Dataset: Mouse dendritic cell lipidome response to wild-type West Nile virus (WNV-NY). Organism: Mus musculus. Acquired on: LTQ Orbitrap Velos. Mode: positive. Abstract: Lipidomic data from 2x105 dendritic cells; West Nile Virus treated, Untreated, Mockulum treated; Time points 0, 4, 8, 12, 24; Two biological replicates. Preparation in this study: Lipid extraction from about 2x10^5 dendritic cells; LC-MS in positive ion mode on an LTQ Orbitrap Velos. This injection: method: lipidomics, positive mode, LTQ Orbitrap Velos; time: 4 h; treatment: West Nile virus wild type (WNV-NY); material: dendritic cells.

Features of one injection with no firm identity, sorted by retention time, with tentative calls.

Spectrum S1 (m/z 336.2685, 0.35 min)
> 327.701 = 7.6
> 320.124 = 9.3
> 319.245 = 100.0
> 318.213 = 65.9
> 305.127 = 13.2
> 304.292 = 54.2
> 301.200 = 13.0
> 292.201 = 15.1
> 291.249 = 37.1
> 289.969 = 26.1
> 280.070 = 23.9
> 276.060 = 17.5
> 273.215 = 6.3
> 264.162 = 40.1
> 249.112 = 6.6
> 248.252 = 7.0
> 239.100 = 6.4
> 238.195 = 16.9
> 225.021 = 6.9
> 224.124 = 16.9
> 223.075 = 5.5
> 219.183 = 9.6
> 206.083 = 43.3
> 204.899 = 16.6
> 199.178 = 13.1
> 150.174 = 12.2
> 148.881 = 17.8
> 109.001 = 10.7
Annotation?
Precursor loses NH3 to 319.245, CH3NO to 291.249.

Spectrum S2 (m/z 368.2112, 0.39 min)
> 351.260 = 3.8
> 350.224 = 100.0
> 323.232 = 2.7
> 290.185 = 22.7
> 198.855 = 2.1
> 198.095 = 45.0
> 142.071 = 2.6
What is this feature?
Ion formula C19H30NO6+; adduct and structure open. A better scan would help confirm this. Much of the strong signal is not assigned to this ion.

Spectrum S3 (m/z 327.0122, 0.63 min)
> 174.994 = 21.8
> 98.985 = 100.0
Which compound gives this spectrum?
Tentative composition C9H19Cl3O4P+. Estimated probability 0.80.
Possible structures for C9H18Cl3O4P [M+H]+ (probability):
  Tris(2-chloropropyl) phosphate, CC(Cl)COP(=O)(OCC(C)Cl)OCC(C)Cl: 0.39
  Tris(1-chloro-2-propyl)phosphate, CC(CCl)OP(=O)(OC(C)CCl)OC(C)CCl: 0.17
  bis(1-chloropropan-2-yl) 2-chloropropyl phosphate, CC(Cl)COP(=O)(OC(C)CCl)OC(C)CCl: 0.06
  1-chloropropan-2-yl bis(2-chloropropyl) phosphate, CC(Cl)COP(=O)(OCC(C)Cl)OC(C)CCl: 0.04
  Tris(3-chloropropyl) phosphate, O=P(OCCCCl)(OCCCCl)OCCCCl: 0.04
  other: 0.30

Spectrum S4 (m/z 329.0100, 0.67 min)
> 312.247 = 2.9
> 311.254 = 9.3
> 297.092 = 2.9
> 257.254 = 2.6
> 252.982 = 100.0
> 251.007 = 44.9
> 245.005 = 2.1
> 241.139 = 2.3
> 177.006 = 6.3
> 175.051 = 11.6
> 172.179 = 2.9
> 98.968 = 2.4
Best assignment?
Ranked ion formulas (unconfirmed): C11H9N2O8S+ (score 0.35, explains 61%).

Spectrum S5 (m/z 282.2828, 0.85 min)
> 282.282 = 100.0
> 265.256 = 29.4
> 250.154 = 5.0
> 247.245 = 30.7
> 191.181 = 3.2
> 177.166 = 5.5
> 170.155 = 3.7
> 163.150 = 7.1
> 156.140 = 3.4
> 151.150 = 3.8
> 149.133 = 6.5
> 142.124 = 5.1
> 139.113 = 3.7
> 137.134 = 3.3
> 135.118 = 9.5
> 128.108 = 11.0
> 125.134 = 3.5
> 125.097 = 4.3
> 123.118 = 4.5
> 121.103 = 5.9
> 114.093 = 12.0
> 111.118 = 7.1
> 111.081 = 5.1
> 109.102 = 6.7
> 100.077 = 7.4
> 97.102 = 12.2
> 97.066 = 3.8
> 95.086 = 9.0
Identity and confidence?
Tentatively the lipid FA 18:1 amide (C18H35NO, [M+H]+). Estimated probability 0.53.
Peak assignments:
  m/z 282.282 C18H36NO+ (precursor)
  m/z 265.256 C18H33O+ (NH3 lost)
  m/z 247.245 C18H31+ (H2O + NH3 lost)
  m/z 170.155 C10H20NO+
  m/z 156.140 C9H18NO+
  m/z 151.150 C11H19+
  m/z 149.133 C11H17+
  m/z 142.124 C8H16NO+
  m/z 139.113 C9H15O+
  m/z 137.134 C10H17+
  m/z 135.118 C10H15+
  m/z 128.108 C7H14NO+
  m/z 125.134 C9H17+
  m/z 125.097 C8H13O+
  m/z 123.118 C9H15+
  m/z 121.103 C9H13+
  m/z 114.093 C6H12NO+
  m/z 111.118 C8H15+
  m/z 111.081 C7H11O+
  m/z 109.102 C8H13+
  m/z 100.077 C5H10NO+
  m/z 97.102 C7H13+
  m/z 97.066 C6H9O+
  m/z 95.086 C7H11+

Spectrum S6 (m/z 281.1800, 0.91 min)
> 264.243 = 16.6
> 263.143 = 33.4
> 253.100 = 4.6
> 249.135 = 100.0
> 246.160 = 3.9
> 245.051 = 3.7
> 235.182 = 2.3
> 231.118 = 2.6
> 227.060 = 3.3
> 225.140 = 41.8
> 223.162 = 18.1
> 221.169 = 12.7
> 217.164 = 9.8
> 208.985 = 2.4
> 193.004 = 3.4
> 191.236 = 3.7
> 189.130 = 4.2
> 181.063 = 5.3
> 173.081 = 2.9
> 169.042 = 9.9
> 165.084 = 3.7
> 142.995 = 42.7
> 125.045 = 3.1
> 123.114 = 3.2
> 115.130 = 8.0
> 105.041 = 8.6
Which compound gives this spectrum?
Ion formula C16H25O4+; adduct and structure open. A better scan would help confirm this. Much of the strong signal is not assigned to this ion.

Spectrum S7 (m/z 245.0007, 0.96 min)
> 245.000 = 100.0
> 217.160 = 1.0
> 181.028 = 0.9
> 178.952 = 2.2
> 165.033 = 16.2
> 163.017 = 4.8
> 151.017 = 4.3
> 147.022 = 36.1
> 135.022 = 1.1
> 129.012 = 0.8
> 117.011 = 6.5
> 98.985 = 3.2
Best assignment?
Probably not a sample metabolite as such: calcium adduct ion, CaC4H12NO6Cl+. Estimated probability 0.56.

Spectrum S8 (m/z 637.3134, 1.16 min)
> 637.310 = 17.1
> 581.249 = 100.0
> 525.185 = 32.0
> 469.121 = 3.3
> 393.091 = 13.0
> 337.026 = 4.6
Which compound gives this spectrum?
Ranked ion formulas (unconfirmed): C29H49O15+ (score 0.40, explains 95%). Precursor loses C4H8 to 581.249.

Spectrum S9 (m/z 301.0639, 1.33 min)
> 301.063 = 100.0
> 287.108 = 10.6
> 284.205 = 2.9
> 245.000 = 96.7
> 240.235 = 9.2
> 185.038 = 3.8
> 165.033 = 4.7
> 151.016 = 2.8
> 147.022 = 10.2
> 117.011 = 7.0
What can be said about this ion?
Ranked ion formulas (unconfirmed): C16H14O4P+ (score 0.23, explains 66%); C10H13N4O5S+ (score 0.19, explains 66%). Precursor loses C4H8 to 245.000.

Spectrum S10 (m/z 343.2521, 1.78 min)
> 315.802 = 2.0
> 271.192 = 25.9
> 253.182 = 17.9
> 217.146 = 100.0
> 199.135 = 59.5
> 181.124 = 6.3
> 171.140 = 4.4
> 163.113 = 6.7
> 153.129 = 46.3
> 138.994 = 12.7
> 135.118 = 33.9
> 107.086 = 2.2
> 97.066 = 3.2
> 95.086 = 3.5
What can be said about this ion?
Ranked ion formulas (unconfirmed): C19H35O5+ (score 0.43, explains 85%).

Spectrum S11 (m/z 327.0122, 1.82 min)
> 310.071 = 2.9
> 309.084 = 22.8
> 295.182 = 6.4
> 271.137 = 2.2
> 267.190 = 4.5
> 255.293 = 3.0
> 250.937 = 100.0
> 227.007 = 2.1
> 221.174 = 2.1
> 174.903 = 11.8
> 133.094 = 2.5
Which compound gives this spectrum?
Ion formula C9H19Cl3O4P+; adduct and structure open. A better scan would help confirm this. Much of the strong signal is not assigned to this ion.

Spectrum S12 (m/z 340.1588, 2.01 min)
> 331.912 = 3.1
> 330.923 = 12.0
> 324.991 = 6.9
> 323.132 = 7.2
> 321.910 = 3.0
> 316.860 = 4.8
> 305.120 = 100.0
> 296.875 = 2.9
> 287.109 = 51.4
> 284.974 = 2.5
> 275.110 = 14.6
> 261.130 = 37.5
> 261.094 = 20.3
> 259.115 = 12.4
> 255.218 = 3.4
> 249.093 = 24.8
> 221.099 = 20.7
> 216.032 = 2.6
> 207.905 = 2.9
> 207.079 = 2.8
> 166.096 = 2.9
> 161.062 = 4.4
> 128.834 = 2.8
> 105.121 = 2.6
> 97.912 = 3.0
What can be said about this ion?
Tentative composition C20H22NO4+. Estimated probability 0.51.
Peak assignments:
  m/z 323.132 C20H19O4+ (NH3 lost)
  m/z 305.120 C20H17O3+ (H2O + NH3 lost)
  m/z 287.109 C20H15O2+ (2 H2O + NH3 lost)
  m/z 275.110 C19H15O2+ (CH7NO2 lost)
  m/z 261.130 C19H17O+ (CH5NO3 lost)
  m/z 261.094 C18H13O2+ (C2H9NO2 lost)
  m/z 259.115 C19H15O+ (CH7NO3 lost)
  m/z 249.093 C17H13O2+ (C3H9NO2 lost)
  m/z 221.099 C16H13O+
  m/z 161.062 C10H9O2+

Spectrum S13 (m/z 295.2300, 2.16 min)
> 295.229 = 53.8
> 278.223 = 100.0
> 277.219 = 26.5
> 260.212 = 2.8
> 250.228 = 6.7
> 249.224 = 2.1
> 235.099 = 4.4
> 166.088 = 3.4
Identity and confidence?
Ion C18H31O3+, likely [M+H]+ of C18H30O3; structure open.

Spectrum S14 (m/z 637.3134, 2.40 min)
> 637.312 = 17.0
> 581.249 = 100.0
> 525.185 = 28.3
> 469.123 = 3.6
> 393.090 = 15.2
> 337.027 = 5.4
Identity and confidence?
Ranked ion formulas (unconfirmed): C29H49O15+ (score 0.46, explains 82%). Precursor loses C4H8 to 581.249.

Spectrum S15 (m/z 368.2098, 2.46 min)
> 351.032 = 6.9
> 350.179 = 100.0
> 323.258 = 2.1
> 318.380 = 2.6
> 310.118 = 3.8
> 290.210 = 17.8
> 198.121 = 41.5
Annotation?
Ion formula C19H30NO6+; adduct and structure open. A better scan would help confirm this. Estimated probability 0.98.
